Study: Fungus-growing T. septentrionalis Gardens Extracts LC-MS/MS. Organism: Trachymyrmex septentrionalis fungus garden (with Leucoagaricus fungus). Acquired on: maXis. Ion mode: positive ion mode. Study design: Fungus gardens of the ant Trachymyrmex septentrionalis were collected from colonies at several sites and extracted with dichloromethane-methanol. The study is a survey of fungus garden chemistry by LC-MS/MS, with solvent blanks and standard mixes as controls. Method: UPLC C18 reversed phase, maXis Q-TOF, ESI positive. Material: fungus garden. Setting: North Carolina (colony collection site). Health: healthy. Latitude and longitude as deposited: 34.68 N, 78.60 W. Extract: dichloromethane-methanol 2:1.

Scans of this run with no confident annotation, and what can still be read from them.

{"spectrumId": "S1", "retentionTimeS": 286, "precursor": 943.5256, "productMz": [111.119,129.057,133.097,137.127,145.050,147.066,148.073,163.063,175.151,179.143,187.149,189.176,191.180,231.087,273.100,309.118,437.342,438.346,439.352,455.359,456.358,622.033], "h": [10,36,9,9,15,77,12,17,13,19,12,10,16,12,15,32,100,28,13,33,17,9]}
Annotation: Main product ions: 437.342 C30H45O2+, 309.118 C12H21O9+, 191.180 C14H23+, 179.143 C12H19O+, 147.066 C6H11O4+, 145.050 C6H9O4+. Likely formula C48H78O18 ([M+H]+, ion C48H79O18+). Likely class: Prenol lipids. Confidence 0.73.
Candidates for C48H78O18 [M+H]+, with the chance of each: Buddlejasaponin IV, CC1OC(OC2CCC3(C)C(CCC4(C)C3C=CC35OCC6(CCC(C)(C)CC63)C(O)CC45C)C2(C)CO)C(OC2OC(CO)C(O)C(O)C2O)C(OC2OC(CO)C(O)C(O)C2O)C1O (9%); CC1OC(OC2C(CO)OC(OCC3OC(OC4CCC5(C)C(CCC6(C)C5C=CC57OCC8(CCC(C)(C)CC85)C(O)CC67C)C4(C)CO)C(O)C(O)C3O)C(O)C2O)C(O)C(O)C1O (8%); other (83%)

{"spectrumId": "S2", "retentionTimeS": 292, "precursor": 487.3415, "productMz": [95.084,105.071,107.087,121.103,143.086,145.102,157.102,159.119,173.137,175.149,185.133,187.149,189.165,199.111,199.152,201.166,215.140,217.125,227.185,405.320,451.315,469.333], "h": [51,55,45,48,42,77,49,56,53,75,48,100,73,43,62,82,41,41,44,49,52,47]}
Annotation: Precursor loses H2O to 469.333. The ion is C30H47O5+.

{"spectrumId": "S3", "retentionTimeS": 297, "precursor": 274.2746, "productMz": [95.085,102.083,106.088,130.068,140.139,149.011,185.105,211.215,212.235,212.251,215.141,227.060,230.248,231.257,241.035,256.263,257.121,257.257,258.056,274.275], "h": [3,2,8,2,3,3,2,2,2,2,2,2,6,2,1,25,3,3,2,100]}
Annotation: Precursor loses H2O to 256.263. Peaks explained: 256.263 C16H34NO+, 230.248 C14H32NO+, 106.088 C4H12NO2+, 95.085 C7H11+. Likely formula C16H35NO2 ([M+H]+, ion C16H36NO2+). Confidence 0.72.

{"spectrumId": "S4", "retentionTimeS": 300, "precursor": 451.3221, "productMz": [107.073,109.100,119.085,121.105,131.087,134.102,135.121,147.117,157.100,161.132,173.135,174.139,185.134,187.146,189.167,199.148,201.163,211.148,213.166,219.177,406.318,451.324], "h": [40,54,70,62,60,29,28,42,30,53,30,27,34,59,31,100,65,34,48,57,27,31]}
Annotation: Assigned ions: 201.163 C15H21+, 199.148 C15H19+, 161.132 C12H17+, 131.087 C10H11+, 119.085 C9H11+, 109.100 C8H13+. Best ion formula, uncertain: C30H43O3+.

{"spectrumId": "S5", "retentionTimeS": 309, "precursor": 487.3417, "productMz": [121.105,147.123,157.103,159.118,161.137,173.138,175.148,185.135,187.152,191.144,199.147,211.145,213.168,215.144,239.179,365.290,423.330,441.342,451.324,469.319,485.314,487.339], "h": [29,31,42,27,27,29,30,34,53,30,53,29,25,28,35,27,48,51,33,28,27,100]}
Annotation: Precursor loses 2 H2O to 451.324. The ion is C30H47O5+. This scan alone may not settle the call. Some main peaks are unassigned, so the spectrum may be mixed.

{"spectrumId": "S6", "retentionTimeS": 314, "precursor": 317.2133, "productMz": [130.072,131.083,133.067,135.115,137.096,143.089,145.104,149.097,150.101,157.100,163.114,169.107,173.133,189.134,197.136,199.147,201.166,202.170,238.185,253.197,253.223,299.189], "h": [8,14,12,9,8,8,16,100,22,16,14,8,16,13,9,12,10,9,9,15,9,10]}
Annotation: Precursor loses CH2O2 + H2O to 253.197. Best ion formula, uncertain: C20H29O3+. This scan alone may not settle the call. Confidence 0.87.

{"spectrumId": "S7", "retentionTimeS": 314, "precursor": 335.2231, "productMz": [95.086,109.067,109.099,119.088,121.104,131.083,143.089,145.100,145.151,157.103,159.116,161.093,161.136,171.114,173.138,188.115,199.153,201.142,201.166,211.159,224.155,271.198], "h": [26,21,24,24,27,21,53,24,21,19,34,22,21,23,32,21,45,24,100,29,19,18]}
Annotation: Best ion formula, uncertain: C20H31O4+. This scan alone may not settle the call. Some main peaks are unassigned, so the spectrum may be mixed.

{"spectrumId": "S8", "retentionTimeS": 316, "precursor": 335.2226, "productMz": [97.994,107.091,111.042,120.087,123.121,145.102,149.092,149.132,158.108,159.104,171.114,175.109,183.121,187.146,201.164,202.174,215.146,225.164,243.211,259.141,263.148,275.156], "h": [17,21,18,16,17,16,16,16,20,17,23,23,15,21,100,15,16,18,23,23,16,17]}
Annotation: Likely formula C20H30O4 ([M+H]+, ion C20H31O4+). Some main peaks are unassigned, so the spectrum may be mixed.

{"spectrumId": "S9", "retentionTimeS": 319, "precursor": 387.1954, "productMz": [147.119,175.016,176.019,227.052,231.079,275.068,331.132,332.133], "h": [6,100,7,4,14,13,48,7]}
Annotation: Precursor loses C4H8 to 331.132. Best ion formula, uncertain: C19H32O6P+. Confidence 0.66.
Candidates for C19H31O6P [M+H]+, with the chance of each: CC(C)(C)c1ccc(OP2(=O)OCC(CO)(CO)CO2)c(C(C)(C)C)c1 (in silico) (18%); other (82%)

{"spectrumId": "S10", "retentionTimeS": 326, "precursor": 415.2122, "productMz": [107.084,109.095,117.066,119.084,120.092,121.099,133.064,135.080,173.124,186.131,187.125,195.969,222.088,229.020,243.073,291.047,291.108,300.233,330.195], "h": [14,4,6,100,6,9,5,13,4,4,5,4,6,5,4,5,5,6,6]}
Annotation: Assigned ions: 135.080 C9H11O+, 133.064 C9H9O+. Likely formula C24H30O6 ([M+H]+, ion C24H31O6+). Some main peaks are unassigned, so the spectrum may be mixed.

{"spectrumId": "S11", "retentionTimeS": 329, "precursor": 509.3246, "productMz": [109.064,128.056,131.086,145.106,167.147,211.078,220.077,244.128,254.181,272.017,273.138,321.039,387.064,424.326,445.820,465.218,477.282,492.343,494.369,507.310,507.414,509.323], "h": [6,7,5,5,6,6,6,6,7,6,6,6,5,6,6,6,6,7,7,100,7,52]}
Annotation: Best ion formula, uncertain: C30H46NaO5+. This ion alone may not settle the call.

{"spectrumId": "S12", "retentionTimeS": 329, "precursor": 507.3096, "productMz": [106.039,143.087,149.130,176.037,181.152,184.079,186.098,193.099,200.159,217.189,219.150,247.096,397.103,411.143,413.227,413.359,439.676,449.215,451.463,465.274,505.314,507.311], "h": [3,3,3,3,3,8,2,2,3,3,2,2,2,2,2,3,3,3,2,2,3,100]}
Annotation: The ion is C30H44NaO5+. This ion alone may not settle the call.

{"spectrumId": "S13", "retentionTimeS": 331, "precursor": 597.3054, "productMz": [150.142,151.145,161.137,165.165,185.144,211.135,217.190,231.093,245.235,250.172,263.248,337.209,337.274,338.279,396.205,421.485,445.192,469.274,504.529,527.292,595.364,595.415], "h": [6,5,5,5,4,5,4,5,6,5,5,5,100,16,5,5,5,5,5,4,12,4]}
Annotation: Tentatively the lipid LPI 18:2 (C27H49O12P, [M+H]+). Confidence 0.58.

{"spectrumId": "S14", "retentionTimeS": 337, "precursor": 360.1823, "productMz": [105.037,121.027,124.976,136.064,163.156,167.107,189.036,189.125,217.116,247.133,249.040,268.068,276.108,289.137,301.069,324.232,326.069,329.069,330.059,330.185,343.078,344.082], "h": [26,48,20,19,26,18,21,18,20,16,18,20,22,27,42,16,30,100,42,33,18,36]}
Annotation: Best ion formula, uncertain: C20H26NO5+. This scan alone may not settle the call. Some main peaks are unassigned, so the spectrum may be mixed.

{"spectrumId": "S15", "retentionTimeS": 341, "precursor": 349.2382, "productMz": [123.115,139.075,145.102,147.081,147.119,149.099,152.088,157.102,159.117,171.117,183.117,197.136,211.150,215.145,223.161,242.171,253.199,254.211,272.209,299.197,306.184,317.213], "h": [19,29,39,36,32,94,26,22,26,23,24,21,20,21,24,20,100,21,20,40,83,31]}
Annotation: Precursor loses CH4O to 317.213. Peaks explained: 317.213 C20H29O3+, 147.081 C10H11O+, 145.102 C11H13+, 139.075 C8H11O2+. Best ion formula, uncertain: C21H33O4+. Some main peaks are unassigned, so the spectrum may be mixed.

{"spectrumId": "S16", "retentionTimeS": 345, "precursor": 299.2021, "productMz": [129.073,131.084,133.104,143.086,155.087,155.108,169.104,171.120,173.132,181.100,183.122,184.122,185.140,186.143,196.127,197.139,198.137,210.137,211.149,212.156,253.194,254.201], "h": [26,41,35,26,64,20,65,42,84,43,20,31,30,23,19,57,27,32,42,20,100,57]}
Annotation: Best ion formula, uncertain: C20H27O2+. Some main peaks are unassigned, so the spectrum may be mixed.

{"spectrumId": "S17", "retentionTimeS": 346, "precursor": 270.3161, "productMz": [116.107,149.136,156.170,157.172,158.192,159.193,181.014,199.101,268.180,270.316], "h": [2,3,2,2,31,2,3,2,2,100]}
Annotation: The ion is C18H40N+. This scan alone may not settle the call.

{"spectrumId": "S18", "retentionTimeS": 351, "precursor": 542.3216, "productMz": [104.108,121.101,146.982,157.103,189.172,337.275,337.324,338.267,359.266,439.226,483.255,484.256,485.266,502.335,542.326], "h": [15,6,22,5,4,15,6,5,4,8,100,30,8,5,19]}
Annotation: Tentatively the lipid LPC 20:5 (C28H48NO7P, [M+H]+). Confidence 0.58.

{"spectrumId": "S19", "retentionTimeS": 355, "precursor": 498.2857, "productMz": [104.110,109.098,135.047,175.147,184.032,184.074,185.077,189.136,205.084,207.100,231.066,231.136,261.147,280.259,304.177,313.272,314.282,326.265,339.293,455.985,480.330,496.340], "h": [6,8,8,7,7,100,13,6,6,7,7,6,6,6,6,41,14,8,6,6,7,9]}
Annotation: Tentatively the lipid LPS 16:0 (C22H44NO9P, [M+H]+). This scan alone may not settle the call. Confidence 0.66.

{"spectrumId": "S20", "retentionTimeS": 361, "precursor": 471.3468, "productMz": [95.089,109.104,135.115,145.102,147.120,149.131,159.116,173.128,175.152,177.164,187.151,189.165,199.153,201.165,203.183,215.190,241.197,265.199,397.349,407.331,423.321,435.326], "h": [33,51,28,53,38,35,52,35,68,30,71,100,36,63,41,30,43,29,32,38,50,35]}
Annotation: Precursor loses 2 H2O to 435.326, CH2O2 + H2O to 407.331, C2H2O3 to 397.349. The ion is C30H47O4+. Some main peaks are unassigned, so the spectrum may be mixed.

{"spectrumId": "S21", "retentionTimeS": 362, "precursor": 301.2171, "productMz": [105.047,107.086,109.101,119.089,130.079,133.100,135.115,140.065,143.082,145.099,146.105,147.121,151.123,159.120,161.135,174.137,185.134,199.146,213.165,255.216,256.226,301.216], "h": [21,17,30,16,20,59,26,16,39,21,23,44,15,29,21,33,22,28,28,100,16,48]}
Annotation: Best ion formula, uncertain: C20H29O2+. Some main peaks are unassigned, so the spectrum may be mixed.

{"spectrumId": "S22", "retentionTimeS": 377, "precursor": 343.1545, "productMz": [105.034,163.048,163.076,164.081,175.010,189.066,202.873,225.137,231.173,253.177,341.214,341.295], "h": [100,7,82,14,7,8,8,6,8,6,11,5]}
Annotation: Fragments: 163.076 C10H11O2+, 105.034 C7H5O+. [M+H]+ of C20H22O5; best candidate, uncertain: Di(propylene glycol) dibenzoate, CC(COCC(C)OC(=O)c1ccccc1)OC(=O)c1ccccc1. Likely class: Benzene and substituted derivatives. Confidence 0.56.
Candidates for C20H22O5 [M+H]+, with the chance of each: Di(propylene glycol) dibenzoate, CC(COCC(C)OC(=O)c1ccccc1)OC(=O)c1ccccc1 (56%); 2-(2-benzoyloxypropoxy)propyl benzoate, CC(COC(=O)c1ccccc1)OCC(C)OC(=O)c1ccccc1 (16%); 3-(3-benzoyloxypropoxy)propyl benzoate, O=C(OCCCOCCCOC(=O)c1ccccc1)c1ccccc1 (14%); 3-(2-benzoyloxypropoxy)propyl benzoate, CC(COCCCOC(=O)c1ccccc1)OC(=O)c1ccccc1 (5%); other (9%)
